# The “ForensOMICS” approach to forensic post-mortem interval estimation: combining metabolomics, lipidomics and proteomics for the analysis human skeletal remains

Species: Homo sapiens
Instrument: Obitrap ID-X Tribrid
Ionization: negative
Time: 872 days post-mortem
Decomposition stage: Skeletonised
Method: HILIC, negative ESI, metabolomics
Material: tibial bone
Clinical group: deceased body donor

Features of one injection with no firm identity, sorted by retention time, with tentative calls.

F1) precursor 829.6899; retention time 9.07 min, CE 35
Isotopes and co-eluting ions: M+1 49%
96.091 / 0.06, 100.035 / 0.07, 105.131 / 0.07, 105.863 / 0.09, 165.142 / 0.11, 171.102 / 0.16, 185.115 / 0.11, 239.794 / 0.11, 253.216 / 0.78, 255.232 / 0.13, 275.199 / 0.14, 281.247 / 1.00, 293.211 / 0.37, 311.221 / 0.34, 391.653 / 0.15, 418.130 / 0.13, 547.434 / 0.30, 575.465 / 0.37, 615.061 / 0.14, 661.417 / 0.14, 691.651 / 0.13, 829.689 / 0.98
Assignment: Best ion formula, uncertain: C52H93O7-.
Peak formulas, by exact mass: 829.689: C52H93O7- (precursor) | 691.651: C45H87O4- | 575.465: C36H63O5- | 547.434: C34H59O5- | 311.221: C18H31O4- | 293.211: C18H29O3- | 281.247: C18H33O2- | 275.199: C18H27O2- | 255.232: C16H31O2- | 253.216: C16H29O2- | 171.102: C9H15O3-

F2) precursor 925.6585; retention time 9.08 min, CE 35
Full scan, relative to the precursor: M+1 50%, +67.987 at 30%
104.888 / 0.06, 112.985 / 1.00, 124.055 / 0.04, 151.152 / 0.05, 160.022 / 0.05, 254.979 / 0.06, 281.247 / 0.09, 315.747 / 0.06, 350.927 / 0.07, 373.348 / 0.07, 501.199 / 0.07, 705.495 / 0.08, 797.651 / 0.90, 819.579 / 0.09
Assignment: Best ion formula, uncertain: C49H95N2NaO10P-. This ion alone may not settle the call. Confidence 0.64.
Peak formulas, by exact mass: 373.348: C26H45O- | 160.022: C3H7NNaO5- | 112.985: C2H2NaO4-

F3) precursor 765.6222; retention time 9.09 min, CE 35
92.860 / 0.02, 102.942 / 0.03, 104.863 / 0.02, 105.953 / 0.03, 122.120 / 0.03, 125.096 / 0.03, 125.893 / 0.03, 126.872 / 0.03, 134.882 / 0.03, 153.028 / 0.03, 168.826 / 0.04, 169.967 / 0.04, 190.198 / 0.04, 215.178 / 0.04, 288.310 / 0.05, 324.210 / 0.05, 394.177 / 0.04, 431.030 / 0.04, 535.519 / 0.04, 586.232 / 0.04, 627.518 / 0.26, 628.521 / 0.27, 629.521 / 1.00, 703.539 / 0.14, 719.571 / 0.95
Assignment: Best ion formula, uncertain: C46H85O8-. This ion alone may not settle the call. Much of the strong signal is not assigned to this ion. The spectrum may be mixed.

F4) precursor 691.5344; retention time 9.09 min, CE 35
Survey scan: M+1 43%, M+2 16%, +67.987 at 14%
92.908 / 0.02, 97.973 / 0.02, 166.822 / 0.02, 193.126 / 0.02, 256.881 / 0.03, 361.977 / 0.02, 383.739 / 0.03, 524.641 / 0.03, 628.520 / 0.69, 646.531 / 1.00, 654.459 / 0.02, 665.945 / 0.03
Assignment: Likely inorganic or metal-containing ion. A better scan would help confirm this. Confidence 0.78.

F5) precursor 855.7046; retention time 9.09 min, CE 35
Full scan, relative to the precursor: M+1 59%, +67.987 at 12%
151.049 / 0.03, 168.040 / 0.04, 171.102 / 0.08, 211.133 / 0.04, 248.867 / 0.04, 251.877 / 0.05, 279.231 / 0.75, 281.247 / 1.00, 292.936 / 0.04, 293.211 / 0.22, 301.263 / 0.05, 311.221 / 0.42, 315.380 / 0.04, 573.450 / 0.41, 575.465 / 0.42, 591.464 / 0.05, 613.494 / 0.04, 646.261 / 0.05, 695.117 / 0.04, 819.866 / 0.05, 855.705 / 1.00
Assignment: Best ion formula, uncertain: C54H95O7-. Confidence 0.64.
Peak formulas, by exact mass: 855.705: C54H95O7- (precursor) | 591.464: C36H63O6- | 575.465: C36H63O5- | 573.450: C36H61O5- | 311.221: C18H31O4- | 293.211: C18H29O3- | 281.247: C18H33O2- | 279.231: C18H31O2- | 211.133: C12H19O3- | 171.102: C9H15O3-

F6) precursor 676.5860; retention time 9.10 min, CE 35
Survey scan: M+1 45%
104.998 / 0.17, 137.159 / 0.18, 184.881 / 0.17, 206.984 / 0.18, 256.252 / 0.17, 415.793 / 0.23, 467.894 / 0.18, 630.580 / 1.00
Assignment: Best ion formula, uncertain: C42H78NO5-. Confidence 0.70.
Peak formulas, by exact mass: 630.580: C41H76NO3-

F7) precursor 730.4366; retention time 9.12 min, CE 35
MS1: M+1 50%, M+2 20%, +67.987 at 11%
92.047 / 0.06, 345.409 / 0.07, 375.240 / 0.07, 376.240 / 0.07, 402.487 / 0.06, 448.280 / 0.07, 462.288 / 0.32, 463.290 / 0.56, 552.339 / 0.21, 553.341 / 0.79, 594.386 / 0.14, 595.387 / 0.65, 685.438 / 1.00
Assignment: Ranked ion formulas (unconfirmed): C37H64NO13-, score 0.20. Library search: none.

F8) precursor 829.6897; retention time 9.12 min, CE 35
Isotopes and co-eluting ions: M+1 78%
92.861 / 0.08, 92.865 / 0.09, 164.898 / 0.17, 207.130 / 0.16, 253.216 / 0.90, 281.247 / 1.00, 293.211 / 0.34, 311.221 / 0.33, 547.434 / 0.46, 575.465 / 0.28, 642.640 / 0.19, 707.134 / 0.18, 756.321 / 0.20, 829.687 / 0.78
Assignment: Best ion formula, uncertain: C52H93O7-.
Peak formulas, by exact mass: 829.687: C52H93O7- (precursor) | 575.465: C36H63O5- | 547.434: C34H59O5- | 311.221: C18H31O4- | 293.211: C18H29O3- | 281.247: C18H33O2- | 253.216: C16H29O2-
